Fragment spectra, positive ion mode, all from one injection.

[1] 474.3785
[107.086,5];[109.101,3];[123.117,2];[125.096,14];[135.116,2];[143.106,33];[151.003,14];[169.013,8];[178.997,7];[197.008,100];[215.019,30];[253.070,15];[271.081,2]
Fragments with one fitting formula: 143.106 C8H15O2+, 125.096 C8H13O+. It comes off at 6.6 min.

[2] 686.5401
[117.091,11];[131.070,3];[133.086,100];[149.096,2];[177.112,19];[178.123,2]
Fragments with one fitting formula: 133.086 C6H13O3+, 117.091 C6H13O2+. Possible markers: 133.086 (polyethylene glycol unit). It comes off at 6.3 min.

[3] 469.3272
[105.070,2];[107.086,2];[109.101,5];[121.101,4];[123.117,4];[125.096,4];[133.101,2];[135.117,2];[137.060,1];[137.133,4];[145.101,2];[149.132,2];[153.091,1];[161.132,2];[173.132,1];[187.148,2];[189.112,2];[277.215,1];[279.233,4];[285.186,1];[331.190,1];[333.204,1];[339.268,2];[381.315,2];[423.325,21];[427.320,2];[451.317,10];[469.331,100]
Fragments with one fitting formula: 173.132 C13H17+, 161.132 C12H17+, 153.091 C9H13O2+, 149.132 C11H17+, 145.101 C11H13+, 137.133 C10H17+, 137.060 C8H9O2+, 135.117 C10H15+, 133.101 C10H13+, 125.096 C8H13O+, 123.117 C9H15+, 109.101 C8H13+, 107.086 C8H11+, 105.070 C8H9+. It comes off at 6.3 min.

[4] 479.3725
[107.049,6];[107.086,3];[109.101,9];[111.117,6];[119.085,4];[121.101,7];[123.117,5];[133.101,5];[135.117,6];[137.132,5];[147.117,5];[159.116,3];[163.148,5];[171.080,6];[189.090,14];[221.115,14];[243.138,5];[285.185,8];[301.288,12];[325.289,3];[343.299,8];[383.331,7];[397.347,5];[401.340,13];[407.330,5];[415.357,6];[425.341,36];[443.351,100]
Fragments with one fitting formula: 135.117 C10H15+, 111.117 C8H15+, 109.101 C8H13+, 107.049 C7H7O+. It comes off at 6.7 min.

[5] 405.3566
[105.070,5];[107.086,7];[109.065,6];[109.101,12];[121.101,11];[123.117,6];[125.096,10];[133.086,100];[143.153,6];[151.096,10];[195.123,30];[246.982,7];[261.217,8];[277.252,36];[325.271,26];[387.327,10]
Fragments with one fitting formula: 133.086 C6H13O3+, 123.117 C9H15+, 109.101 C8H13+, 109.065 C7H9O+, 107.086 C8H11+, 105.070 C8H9+. Possible markers: 133.086 (polyethylene glycol unit). It comes off at 6.4 min.

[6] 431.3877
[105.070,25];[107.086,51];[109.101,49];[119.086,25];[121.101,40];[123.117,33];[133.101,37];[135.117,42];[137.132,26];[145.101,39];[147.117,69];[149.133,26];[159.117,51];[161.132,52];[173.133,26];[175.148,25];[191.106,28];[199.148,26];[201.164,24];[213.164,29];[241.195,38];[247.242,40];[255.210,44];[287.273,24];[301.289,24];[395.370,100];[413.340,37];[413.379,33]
Fragments with one fitting formula: 173.133 C13H17+, 161.132 C12H17+, 159.117 C12H15+, 149.133 C11H17+, 147.117 C11H15+, 145.101 C11H13+, 137.132 C10H17+, 135.117 C10H15+, 133.101 C10H13+, 123.117 C9H15+, 119.086 C9H11+, 109.101 C8H13+, 107.086 C8H11+, 105.070 C8H9+. It comes off at 6.6 min.

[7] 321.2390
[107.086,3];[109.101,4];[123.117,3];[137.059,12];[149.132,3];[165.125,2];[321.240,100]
Fragments with one fitting formula: 123.117 C9H15+, 109.101 C8H13+, 107.086 C8H11+. It comes off at 6.5 min.

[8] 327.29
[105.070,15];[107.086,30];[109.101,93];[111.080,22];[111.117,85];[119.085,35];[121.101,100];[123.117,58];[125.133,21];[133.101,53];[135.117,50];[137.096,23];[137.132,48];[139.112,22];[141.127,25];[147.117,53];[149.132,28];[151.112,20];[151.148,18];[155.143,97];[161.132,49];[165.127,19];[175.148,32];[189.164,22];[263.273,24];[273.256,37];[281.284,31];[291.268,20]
Fragments with one fitting formula: 155.143 C10H19O+, 151.148 C11H19+, 139.112 C9H15O+, 137.132 C10H17+, 125.133 C9H17+, 123.117 C9H15+, 119.085 C9H11+, 111.117 C8H15+, 111.080 C7H11O+, 109.101 C8H13+, 107.086 C8H11+, 105.070 C8H9+. It comes off at 6.6 min.

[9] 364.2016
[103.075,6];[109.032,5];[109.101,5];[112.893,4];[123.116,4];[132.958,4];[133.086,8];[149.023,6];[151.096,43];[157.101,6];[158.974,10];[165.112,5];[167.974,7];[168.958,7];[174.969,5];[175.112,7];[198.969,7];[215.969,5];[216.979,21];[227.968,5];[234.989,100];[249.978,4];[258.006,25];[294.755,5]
Fragments with one fitting formula: 157.101 C12H13+, 133.086 C6H13O3+, 109.101 C8H13+, 103.075 C5H11O2+. It comes off at 6.5 min.

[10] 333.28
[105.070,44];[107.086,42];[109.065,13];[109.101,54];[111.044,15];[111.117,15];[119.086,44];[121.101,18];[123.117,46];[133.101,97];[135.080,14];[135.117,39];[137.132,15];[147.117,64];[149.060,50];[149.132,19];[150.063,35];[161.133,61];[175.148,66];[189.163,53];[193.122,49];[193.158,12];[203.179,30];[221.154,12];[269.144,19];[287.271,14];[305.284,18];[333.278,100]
Fragments with one fitting formula: 161.133 C12H17+, 149.132 C11H17+, 147.117 C11H15+, 137.132 C10H17+, 135.117 C10H15+, 133.101 C10H13+, 123.117 C9H15+, 119.086 C9H11+, 111.117 C8H15+, 111.044 C6H7O2+, 109.101 C8H13+, 109.065 C7H9O+, 107.086 C8H11+, 105.070 C8H9+. It comes off at 6.6 min.

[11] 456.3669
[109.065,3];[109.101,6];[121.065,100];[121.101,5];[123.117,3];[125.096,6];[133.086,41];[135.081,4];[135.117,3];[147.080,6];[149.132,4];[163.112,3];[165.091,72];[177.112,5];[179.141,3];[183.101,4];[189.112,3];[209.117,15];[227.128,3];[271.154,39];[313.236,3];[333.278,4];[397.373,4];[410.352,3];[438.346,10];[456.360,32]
Fragments with one fitting formula: 133.086 C6H13O3+, 125.096 C8H13O+, 121.065 C8H9O+, 109.101 C8H13+. Possible markers: 133.086 (polyethylene glycol unit). It comes off at 6.6 min.

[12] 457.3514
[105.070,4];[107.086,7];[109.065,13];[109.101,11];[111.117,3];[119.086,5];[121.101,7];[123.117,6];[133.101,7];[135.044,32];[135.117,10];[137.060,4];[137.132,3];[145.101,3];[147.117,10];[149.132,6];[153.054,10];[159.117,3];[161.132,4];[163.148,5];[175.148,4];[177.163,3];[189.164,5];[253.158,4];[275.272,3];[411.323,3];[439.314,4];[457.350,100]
Fragments with one fitting formula: 163.148 C12H19+, 161.132 C12H17+, 159.117 C12H15+, 153.054 C8H9O3+, 149.132 C11H17+, 147.117 C11H15+, 145.101 C11H13+, 137.132 C10H17+, 135.117 C10H15+, 133.101 C10H13+, 123.117 C9H15+, 119.086 C9H11+, 111.117 C8H15+, 109.101 C8H13+, 109.065 C7H9O+, 107.086 C8H11+, 105.070 C8H9+. It comes off at 6.3 min.

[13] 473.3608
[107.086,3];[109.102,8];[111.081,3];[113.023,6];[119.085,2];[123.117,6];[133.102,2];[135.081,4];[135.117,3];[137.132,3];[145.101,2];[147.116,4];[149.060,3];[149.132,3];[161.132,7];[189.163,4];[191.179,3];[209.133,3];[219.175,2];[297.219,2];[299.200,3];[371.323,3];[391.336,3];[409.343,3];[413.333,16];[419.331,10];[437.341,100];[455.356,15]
Fragments with one fitting formula: 161.132 C12H17+, 123.117 C9H15+, 113.023 C5H5O3+, 109.102 C8H13+. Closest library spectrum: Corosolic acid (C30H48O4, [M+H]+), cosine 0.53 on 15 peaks; too weak to name it. It comes off at 6.5 min.

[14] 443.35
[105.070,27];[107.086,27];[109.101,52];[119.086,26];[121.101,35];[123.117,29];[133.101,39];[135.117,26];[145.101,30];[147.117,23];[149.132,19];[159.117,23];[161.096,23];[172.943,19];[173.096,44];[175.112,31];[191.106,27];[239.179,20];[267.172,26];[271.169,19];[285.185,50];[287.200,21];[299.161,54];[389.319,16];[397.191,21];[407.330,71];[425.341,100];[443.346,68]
Fragments with one fitting formula: 159.117 C12H15+, 149.132 C11H17+, 147.117 C11H15+, 145.101 C11H13+, 135.117 C10H15+, 133.101 C10H13+, 123.117 C9H15+, 119.086 C9H11+, 109.101 C8H13+, 107.086 C8H11+, 105.070 C8H9+. It comes off at 6.6 min.

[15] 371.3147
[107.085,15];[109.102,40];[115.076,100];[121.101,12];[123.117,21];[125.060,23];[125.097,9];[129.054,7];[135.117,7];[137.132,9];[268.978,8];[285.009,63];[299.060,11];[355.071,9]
Fragments with one fitting formula: 137.132 C10H17+, 135.117 C10H15+, 125.097 C8H13O+, 125.060 C7H9O2+, 123.117 C9H15+, 115.076 C6H11O2+, 109.102 C8H13+, 107.085 C8H11+. It comes off at 6.5 min.

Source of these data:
Organisms in the study include: Homo sapiens, Felis catus
MS platform: qExactive
Sample: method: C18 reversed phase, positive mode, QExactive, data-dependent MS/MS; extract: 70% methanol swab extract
Study: Fermentation Festival Samples GNPS
Accession: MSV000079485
